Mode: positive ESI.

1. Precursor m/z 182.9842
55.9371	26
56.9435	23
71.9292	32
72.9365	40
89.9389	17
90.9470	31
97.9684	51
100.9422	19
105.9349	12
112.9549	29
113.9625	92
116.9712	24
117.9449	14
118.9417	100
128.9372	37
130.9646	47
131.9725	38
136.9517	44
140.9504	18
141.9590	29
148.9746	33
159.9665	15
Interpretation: Reads as inorganic or metal-containing ion. Observed at 743 s.

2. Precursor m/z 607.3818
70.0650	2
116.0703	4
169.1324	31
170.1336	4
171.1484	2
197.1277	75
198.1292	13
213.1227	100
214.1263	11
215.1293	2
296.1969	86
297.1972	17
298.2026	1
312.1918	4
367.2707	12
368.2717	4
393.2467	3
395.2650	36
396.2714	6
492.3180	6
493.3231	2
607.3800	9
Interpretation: Tentatively CC(C)C(NC(=O)C1CCCN1)C(=O)NC(C(=O)NC(C(=O)N1CCCC1C(=O)N1CCCC1C(=O)O)C(C)C)C(C)C or a related isomer (C30H50N6O7, [M+H]+). Class: Polypeptides. Observed at 184 s.
Candidates for C30H50N6O7 [M+H]+, with the chance of each: 65% CC(C)C(NC(=O)C1CCCN1)C(=O)NC(C(=O)NC(C(=O)N1CCCC1C(=O)N1CCCC1C(=O)O)C(C)C)C(C)C; 4% CC(C)C(N)C(=O)N1CCCC1C(=O)NC(C(=O)NC(C(=O)N1CCCC1C(=O)N1CCCC1C(=O)O)C(C)C)C(C)C (in silico); 31% none of these
Assigned peaks: 169.1324 = C9H17N2O+; 197.1277 = C10H17N2O2+; 213.1227 = C10H17N2O3+; 607.3800 = C30H51N6O7+ (precursor)

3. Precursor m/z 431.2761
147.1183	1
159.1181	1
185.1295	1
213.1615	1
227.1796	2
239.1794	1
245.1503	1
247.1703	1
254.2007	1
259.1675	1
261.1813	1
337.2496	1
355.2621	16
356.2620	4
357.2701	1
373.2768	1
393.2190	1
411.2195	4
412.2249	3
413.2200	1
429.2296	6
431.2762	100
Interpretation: The ion is C24H40NaO5+. This scan alone may not settle the call. Observed at 313 s.

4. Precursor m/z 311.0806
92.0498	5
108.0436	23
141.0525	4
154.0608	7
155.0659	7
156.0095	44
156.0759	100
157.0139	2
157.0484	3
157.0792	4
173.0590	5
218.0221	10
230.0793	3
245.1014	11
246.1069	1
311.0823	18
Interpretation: [M+H]+ of C12H14N4O4S, probably Sulfadimethoxine, COc1cc(NS(=O)(=O)c2ccc(N)cc2)nc(OC)n1. Class: Benzene and substituted derivatives. Observed at 229 s.
Candidates for C12H14N4O4S [M+H]+, with the chance of each: 79% Sulfadimethoxine, COc1cc(NS(=O)(=O)c2ccc(N)cc2)nc(OC)n1; 9% sulphamoprine, COc1cc(OC)nc(NS(=O)(=O)c2ccc(N)cc2)n1; 5% Sulfadoxine, COc1ncnc(NS(=O)(=O)c2ccc(N)cc2)c1OC; 7% none of these
Assigned peaks: 92.0498 = C6H6N+ (*c1ccc(N)cc1); 108.0436 = C6H6NO+; 154.0608 = C6H8N3O2+ (*Nc1cc(OC)nc(OC)n1); 156.0095 = C6H6NO2S+ (*S(=O)(=O)c1ccc(N)cc1); 156.0759 = C6H10N3O2+ (*Nc1cc(OC)nc(OC)n1); 218.0221 = C6H8N3O4S+ (*S(=O)(=O)Nc1cc(OC)nc(OC)n1); 245.1014 = C12H13N4O2+; 311.0823 = C12H15N4O4S+ (precursor)

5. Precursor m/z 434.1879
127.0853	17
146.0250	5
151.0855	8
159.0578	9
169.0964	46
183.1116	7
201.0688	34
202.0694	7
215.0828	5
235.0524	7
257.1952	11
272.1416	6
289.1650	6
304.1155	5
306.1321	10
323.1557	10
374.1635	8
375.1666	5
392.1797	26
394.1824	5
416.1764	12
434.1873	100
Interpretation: Likely formula C17H31N5O4S2 ([M+H]+, ion C17H32N5O4S2+). This scan alone may not settle the call. Observed at 25 s.
Assigned peaks: 127.0853 = C6H11N2O+; 151.0855 = C8H11N2O+; 159.0578 = C6H11N2OS+; 169.0964 = C8H13N2O2+; 183.1116 = C9H15N2O2+; 235.0524 = C11H11N2O2S+; 257.1952 = C12H25N4O2+; 272.1416 = C12H22N3O2S+; 323.1557 = C12H27N4O2S2+; 374.1635 = C15H28N5O2S2+; 416.1764 = C17H30N5O3S2+; 434.1873 = C17H32N5O4S2+ (precursor)

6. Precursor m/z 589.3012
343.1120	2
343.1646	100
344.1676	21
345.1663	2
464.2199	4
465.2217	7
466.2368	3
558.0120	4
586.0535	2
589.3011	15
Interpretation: [M+H]+ of C33H40N4O6; best candidate, uncertain: C=CC1=C(C)C(CC2=NC(=Cc3[nH]c(CC4NC(=O)C(C)=C4CC)c(C)c3CCC(=O)O)C(CCC(=O)O)=C2C)NC1=O. Observed at 253 s.
Candidates for C33H40N4O6 [M+H]+, with the chance of each: 58% C=CC1=C(C)C(CC2=NC(=Cc3[nH]c(CC4NC(=O)C(C)=C4CC)c(C)c3CCC(=O)O)C(CCC(=O)O)=C2C)NC1=O; 42% none of these
Assigned peaks: 464.2199 = C31H30NO3+; 465.2217 = C28H33O6+; 589.3011 = C33H41N4O6+ (precursor)

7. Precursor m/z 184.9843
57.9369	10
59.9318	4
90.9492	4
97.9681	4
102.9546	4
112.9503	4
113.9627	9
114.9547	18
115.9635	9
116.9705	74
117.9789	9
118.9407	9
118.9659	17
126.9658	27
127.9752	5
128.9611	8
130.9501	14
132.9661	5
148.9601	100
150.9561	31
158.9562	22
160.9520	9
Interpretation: Reads as inorganic or metal-containing ion. Observed at 733 s.

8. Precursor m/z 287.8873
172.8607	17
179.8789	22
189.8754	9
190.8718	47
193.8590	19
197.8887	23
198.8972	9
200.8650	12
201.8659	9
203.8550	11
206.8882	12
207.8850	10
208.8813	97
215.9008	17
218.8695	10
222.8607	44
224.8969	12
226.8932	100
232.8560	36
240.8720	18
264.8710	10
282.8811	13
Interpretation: Reads as inorganic or metal-containing ion. Observed at 740 s.

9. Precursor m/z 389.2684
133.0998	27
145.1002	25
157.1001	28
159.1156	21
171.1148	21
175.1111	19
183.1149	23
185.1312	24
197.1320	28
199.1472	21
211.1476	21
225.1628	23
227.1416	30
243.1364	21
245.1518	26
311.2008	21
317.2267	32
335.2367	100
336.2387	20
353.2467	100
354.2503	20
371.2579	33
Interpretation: [M+H-H2O]+ of C24H38O5, probably 7-Ketodeoxycholic acid, CC(CCC(=O)O)C1CCC2C3C(=O)CC4CC(O)CCC4(C)C3CC(O)C12C. Class: Steroids and steroid derivatives. Observed at 292 s.
Candidates, with the chance of each: 74% 7-Ketodeoxycholic acid, CC(CCC(=O)O)C1CCC2C3C(=O)CC4CC(O)CCC4(C)C3CC(O)C12C as [M+H-H2O]+; 4% 9(11),(5beta)-Cholenic acid-3alpha-ol-12-one, CC(CCC(=O)O)C1CCC2C3CCC4CC(O)CCC4(C)C3=CC(=O)C12C as [M+H]+; 22% none of these
Assigned peaks: 133.0998 = C10H13+; 145.1002 = C11H13+; 157.1001 = C12H13+; 159.1156 = C12H15+; 171.1148 = C13H15+; 175.1111 = C12H15O+; 183.1149 = C14H15+; 185.1312 = C14H17+; 197.1320 = C15H17+; 199.1472 = C15H19+; 211.1476 = C16H19+; 225.1628 = C17H21+; 227.1416 = C16H19O+; 243.1364 = C16H19O2+; 245.1518 = C16H21O2+; 311.2008 = C21H27O2+; 317.2267 = C24H29+; 335.2367 = C24H31O+; 353.2467 = C24H33O2+; 371.2579 = C24H35O3+

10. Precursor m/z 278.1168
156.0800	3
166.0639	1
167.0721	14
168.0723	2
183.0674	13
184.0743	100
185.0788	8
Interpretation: Candidate ion formulas, none certain: C10H20N3O4S+ 0.17. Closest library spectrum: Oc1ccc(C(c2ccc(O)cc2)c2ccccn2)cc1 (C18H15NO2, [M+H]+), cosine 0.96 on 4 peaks; too weak to name it. Observed at 157 s.

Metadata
Source: Homo sapiens
Acquired on: impact
Material: feces
Clinical group: Crohn's disease
Treatment: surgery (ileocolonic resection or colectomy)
Data set: SEED Grants - IBD Fecal
Tags: GNPS, IBD, Fecal, Metabolomics
Repository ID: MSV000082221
